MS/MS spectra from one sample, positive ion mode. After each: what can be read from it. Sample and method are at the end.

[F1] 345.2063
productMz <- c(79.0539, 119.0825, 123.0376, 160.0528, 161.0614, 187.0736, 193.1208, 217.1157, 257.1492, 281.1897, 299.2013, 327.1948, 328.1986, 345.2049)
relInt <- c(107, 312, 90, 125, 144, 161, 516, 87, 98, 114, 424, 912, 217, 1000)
[M+H]+ of C21H28O4; best candidate, uncertain: 11-Nor-9-carboxy-.DELTA.9-THC, CCCCCc1cc(O)c2c(c1)OC(C)(C)C1CCC(C(=O)O)=CC21. This scan alone may not settle the call. (p = 0.52). RT 294 s.
Ranked candidates for C21H28O4 [M+H]+: 52% 11-Nor-9-carboxy-.DELTA.9-THC, CCCCCc1cc(O)c2c(c1)OC(C)(C)C1CCC(C(=O)O)=CC21 | 48% not listed
Annotated peaks: 79.0539 C6H7+ | 187.0736 C12H11O2+ | 193.1208 C12H17O2+ | 281.1897 C20H25O+ | 327.1948 C21H27O3+ | 345.2049 precursor

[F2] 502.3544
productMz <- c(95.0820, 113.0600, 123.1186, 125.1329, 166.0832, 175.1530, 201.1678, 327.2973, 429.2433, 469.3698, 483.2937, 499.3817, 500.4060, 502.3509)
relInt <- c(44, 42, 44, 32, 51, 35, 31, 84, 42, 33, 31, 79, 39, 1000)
Small ions: 113.0600 C6H9O2+. Formula: undetermined. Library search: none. RT 297 s.

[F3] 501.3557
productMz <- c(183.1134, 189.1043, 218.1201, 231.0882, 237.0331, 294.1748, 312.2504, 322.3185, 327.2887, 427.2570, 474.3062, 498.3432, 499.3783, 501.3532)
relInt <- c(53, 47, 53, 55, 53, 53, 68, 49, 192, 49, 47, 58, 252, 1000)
The ion is C29H50NaO5+. This ion alone may not settle the call. RT 300 s.

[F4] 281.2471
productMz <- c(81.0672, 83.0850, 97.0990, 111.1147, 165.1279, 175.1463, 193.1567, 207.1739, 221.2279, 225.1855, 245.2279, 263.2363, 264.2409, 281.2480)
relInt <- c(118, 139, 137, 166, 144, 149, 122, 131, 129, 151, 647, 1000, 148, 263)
The ion is C18H33O2+. This scan alone may not settle the call. RT 303 s.

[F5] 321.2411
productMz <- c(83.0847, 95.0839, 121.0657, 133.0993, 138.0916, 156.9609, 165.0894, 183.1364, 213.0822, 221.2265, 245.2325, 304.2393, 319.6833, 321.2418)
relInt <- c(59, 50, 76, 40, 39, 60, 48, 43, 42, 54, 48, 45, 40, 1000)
Best ion formula, uncertain: C20H33O3+. RT 304 s.

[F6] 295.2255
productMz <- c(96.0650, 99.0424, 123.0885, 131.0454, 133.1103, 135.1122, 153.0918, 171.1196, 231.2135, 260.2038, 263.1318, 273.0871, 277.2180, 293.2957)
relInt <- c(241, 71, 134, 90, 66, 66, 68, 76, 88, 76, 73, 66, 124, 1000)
The ion is C18H31O3+. This scan alone may not settle the call. Some main peaks are unassigned, so the spectrum may be mixed. RT 305 s.

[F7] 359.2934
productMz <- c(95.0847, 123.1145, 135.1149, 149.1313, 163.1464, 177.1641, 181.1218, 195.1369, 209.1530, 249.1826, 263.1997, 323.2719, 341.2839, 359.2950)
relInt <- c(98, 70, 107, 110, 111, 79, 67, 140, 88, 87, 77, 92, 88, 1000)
Precursor loses 2 H2O to 323.2719. Formula candidates: C24H39O2+ (score 0.92, explains 72%). Under C24H39O2+: fragments: 341.2839 C24H37O+, 323.2719 C24H35+, 263.1997 C17H27O2+, 249.1826 C16H25O2+, 209.1530 C13H21O2+, 195.1369 C12H19O2+, 181.1218 C11H17O2+, 163.1464 C12H19+, 149.1313 C11H17+, 95.0847 C7H11+. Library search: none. RT 306 s.

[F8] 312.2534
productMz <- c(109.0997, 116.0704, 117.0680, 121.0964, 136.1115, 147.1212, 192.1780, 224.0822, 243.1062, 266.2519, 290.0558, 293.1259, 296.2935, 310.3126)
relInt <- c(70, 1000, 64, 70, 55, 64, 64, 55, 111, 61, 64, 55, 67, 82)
Likely formula C18H33NO3 ([M+H]+, ion C18H34NO3+). (p = 0.75). RT 308 s.
Ranked candidates for C18H33NO3 [M+H]+: 8% 1-tridecanoylpyrrolidine-2-carboxylic acid, CCCCCCCCCCCCC(=O)N1CCCC1C(=O)O (in silico) | 92% not listed
Annotated peaks: 109.0997 C8H13+ | 116.0704 C5H10NO2+ | 136.1115 C9H14N+

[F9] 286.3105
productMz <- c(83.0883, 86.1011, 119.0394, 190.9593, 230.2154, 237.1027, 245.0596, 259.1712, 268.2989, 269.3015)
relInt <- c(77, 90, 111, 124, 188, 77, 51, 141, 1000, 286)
Likely formula C18H39NO ([M+H]+, ion C18H40NO+). This scan alone may not settle the call. (p = 0.88). RT 310 s.
Annotated peaks: 268.2989 C18H38N+

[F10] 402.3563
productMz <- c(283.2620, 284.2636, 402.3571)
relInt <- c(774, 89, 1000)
Likely 2-hexadecanoyloxyethyl-bis(2-hydroxyethyl)-methylazanium, CCCCCCCCCCCCCCCC(=O)OCC[N+](C)(CCO)CCO or a close isomer (C23H48NO4, [M]+). (p = 0.70). RT 312 s.
Ranked candidates: 70% 2-hexadecanoyloxyethyl-bis(2-hydroxyethyl)-methylazanium, CCCCCCCCCCCCCCCC(=O)OCC[N+](C)(CCO)CCO as [M]+ | 5% 2-[2-[2-(methylamino)ethoxy]ethoxy]ethyl hexadecanoate, CCCCCCCCCCCCCCCC(=O)OCCOCCOCCNC as [M+H]+ | 25% not listed
Annotated peaks: 283.2620 C18H35O2+ | 402.3571 precursor

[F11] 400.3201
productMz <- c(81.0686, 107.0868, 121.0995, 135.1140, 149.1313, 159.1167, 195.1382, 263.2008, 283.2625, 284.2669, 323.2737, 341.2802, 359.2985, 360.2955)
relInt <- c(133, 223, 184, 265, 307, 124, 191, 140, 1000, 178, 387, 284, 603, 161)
The ion is C26H42NO2+. This scan alone may not settle the call. RT 315 s.

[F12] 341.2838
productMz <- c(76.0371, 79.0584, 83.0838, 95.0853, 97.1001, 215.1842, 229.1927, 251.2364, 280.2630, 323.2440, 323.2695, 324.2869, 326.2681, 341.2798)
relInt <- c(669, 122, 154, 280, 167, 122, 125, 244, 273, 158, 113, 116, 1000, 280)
The ion is C24H37O+. This scan alone may not settle the call. Some main peaks are unassigned, so the spectrum may be mixed. RT 316 s.

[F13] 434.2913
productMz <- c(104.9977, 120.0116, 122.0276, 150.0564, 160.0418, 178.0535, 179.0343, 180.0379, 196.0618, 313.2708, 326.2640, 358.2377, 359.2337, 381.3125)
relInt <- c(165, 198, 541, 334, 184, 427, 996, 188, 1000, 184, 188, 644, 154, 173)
[M+H]+ of C22H43NO5S; a weak lead is CCCCCCCCCCCCCCCC(=O)NC(CSCC(O)CO)C(=O)O or something close to it. RT 318 s.

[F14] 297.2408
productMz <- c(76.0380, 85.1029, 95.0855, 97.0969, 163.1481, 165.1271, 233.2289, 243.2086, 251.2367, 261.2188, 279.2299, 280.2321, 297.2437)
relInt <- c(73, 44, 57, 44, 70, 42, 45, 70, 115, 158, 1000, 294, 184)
Likely formula C18H32O3 ([M+H]+, ion C18H33O3+). (p = 0.80). RT 320 s.
Annotated peaks: 95.0855 C7H11+ | 163.1481 C12H19+ | 165.1271 C11H17O+ | 243.2086 C18H27+ | 251.2367 C17H31O+ | 261.2188 C18H29O+ | 279.2299 C18H31O2+ | 297.2437 precursor

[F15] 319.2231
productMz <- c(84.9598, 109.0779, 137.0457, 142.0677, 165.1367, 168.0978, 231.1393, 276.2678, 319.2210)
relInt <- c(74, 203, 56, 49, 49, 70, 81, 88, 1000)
The ion is C18H32NaO3+. This ion alone may not settle the call. RT 320 s.

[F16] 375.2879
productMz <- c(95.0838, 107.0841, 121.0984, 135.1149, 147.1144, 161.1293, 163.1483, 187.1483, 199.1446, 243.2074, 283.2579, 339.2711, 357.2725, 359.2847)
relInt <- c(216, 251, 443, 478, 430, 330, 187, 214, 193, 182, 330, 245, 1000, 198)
The ion is C24H39O3+. Some main peaks are unassigned, so the spectrum may be mixed. RT 321 s.

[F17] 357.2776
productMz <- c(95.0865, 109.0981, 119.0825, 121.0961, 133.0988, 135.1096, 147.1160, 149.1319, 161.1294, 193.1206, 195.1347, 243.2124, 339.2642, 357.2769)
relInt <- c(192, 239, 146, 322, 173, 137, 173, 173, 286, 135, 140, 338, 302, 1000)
The ion is C24H37O2+. RT 322 s.

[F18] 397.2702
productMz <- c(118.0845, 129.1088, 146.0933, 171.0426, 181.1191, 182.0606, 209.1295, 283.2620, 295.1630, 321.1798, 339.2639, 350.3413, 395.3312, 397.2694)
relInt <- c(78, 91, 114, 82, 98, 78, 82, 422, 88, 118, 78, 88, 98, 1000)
The ion is C24H38NaO3+. This ion alone may not settle the call. RT 323 s.

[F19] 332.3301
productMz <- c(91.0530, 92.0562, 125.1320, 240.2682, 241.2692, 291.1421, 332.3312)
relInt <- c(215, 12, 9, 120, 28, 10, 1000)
[M]+ of C23H42N; a weak lead is Benzyl-dimethyl-tetradecylammonium, CCCCCCCCCCCCCC[N+](C)(C)Cc1ccccc1 or something close to it. This scan alone may not settle the call. (p = 0.53). RT 326 s.
Ranked candidates: 53% Benzyl-dimethyl-tetradecylammonium, CCCCCCCCCCCCCC[N+](C)(C)Cc1ccccc1 as [M]+ | 7% N-benzylhexadecan-1-amine, CCCCCCCCCCCCCCCCNCc1ccccc1 as [M+H]+ | 6% N-benzyl-14-methylpentadecan-1-amine, CC(C)CCCCCCCCCCCCCNCc1ccccc1 as [M+H]+ | 34% not listed
Annotated peaks: 91.0530 C7H7+ | 125.1320 C9H17+ | 240.2682 C16H34N+ | 332.3312 precursor

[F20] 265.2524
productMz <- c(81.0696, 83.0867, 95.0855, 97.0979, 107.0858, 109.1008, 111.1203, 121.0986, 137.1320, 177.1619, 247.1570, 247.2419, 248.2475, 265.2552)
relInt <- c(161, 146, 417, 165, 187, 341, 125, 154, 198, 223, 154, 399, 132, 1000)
Precursor loses H2O to 247.2419. Formula candidates: C18H33O+ (score 0.91, explains 48%). Under C18H33O+: fragments: 247.2419 C18H31+, 177.1619 C13H21+, 137.1320 C10H17+, 109.1008 C8H13+, 107.0858 C8H11+, 95.0855 C7H11+, 81.0696 C6H9+. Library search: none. RT 329 s.

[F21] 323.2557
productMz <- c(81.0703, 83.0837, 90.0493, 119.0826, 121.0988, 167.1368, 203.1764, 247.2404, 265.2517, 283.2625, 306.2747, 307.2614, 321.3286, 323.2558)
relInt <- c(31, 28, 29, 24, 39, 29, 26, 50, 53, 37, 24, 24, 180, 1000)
Best ion formula, uncertain: C20H35O3+. This scan alone may not settle the call. RT 331 s.

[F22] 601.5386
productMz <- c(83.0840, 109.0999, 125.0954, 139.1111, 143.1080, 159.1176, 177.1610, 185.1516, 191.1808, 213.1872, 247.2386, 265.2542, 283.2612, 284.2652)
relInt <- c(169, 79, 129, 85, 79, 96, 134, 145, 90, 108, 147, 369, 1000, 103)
Best ion formula, uncertain: C36H73O6+. (p = 0.80). RT 331 s.
Annotated peaks: 109.0999 C8H13+ | 125.0954 C8H13O+ | 139.1111 C9H15O+ | 185.1516 C11H21O2+ | 283.2612 C18H35O2+

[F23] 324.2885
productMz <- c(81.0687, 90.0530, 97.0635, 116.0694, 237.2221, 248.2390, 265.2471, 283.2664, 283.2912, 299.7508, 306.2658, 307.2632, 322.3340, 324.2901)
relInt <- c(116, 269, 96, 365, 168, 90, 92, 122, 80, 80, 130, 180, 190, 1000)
Small ions: 116.0694 C5H10NO2+, 81.0687 C6H9+. Formula: undetermined. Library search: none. RT 332 s.

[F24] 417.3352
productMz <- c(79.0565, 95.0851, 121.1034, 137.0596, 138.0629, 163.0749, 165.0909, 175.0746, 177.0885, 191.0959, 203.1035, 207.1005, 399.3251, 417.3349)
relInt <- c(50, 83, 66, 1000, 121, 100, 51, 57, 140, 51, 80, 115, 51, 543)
The ion is C27H45O3+. (p = 0.96). RT 332 s.
Ranked candidates for C27H46O4 [M+H-H2O]+: 22% [16]-Gingerol, CCCCCCCCCCCCCCCC(O)CC(=O)CCc1ccc(O)c(OC)c1 | 78% not listed
Annotated peaks: 95.0851 C7H11+ | 137.0596 C8H9O2+ | 163.0749 C10H11O2+ | 165.0909 C10H13O2+ | 175.0746 C11H11O2+ | 207.1005 C12H15O3+ | 399.3251 C27H43O2+ | 417.3349 precursor

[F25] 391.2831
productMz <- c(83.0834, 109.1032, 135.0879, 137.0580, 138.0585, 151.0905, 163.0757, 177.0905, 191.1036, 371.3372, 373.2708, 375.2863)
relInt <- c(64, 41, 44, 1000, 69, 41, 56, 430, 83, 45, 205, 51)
Likely formula C24H38O4 ([M+H]+, ion C24H39O4+). (p = 0.78). RT 337 s.
Annotated peaks: 137.0580 C8H9O2+ | 177.0905 C11H13O2+ | 373.2708 C24H37O3+

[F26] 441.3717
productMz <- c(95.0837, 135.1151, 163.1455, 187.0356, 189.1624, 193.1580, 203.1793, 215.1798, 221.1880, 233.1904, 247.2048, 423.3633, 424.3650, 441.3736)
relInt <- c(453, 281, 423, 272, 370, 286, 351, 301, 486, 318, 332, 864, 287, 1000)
The ion at 221.1880 would be the monomer if this is a proton-bound dimer. Formula: undetermined. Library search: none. RT 338 s.

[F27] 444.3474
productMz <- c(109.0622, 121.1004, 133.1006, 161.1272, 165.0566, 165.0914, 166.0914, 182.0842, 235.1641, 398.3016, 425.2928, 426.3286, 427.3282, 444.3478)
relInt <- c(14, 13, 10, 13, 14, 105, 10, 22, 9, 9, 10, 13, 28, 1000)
Small ions: 133.1006 C10H13+, 121.1004 C9H13+. Formula: undetermined. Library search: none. RT 346 s.

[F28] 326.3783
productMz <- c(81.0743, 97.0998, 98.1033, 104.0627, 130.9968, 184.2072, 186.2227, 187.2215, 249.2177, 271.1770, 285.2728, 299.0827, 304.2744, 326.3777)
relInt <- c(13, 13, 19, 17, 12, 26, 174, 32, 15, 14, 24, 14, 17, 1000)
Best ion formula, uncertain: C22H48N+. RT 350 s.

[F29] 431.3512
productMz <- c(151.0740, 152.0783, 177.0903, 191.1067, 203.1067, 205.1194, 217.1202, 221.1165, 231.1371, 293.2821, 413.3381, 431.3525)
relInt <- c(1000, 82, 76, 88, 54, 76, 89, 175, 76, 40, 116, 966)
Likely formula C28H46O3 ([M+H]+, ion C28H47O3+). (p = 0.85). RT 351 s.
Ranked candidates for C28H46O3 [M+H]+: 8% Cc1c(O)cc2c(c1C)OC(C)(C(=O)CCC(C)CCCC(C)CCCC(C)C)CC2 (in silico) | 4% Cc1c(O)cc2c(c1C)OC(C)(CCCC(C)CCCC(C)CCCC(C)C)CC2=O | 88% not listed
Annotated peaks: 151.0740 C9H11O2+ | 177.0903 C11H13O2+ | 203.1067 C13H15O2+ | 217.1202 C14H17O2+ | 221.1165 C13H17O3+ | 231.1371 C15H19O2+ | 293.2821 C20H37O+ | 413.3381 C28H45O2+ | 431.3525 precursor

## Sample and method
Organism or sample type: Homo sapiens
Acquired on: maXis
Study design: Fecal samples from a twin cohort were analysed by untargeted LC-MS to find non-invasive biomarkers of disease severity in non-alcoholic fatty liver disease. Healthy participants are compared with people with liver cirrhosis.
Extract: methanol-water (1:1)
Clinical group: healthy
Method: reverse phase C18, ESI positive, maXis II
Material: feces
Title: twin study
Keywords: fecal, NAFLD, twins
